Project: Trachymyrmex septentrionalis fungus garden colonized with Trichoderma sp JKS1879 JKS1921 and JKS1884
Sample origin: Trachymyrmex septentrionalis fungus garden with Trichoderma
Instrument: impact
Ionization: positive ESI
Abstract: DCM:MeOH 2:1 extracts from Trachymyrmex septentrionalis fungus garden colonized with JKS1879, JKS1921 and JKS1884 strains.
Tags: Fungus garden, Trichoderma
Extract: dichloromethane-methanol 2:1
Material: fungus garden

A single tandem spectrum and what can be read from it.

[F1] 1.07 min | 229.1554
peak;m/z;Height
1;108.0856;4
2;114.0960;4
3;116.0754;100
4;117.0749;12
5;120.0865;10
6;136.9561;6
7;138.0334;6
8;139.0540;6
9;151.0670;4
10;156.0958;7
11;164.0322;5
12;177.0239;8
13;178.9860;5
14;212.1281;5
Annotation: Tentative composition C11H21N2O3+. This spectrum alone may not be enough to confirm it. Some main peaks are unassigned, so the spectrum may be mixed.
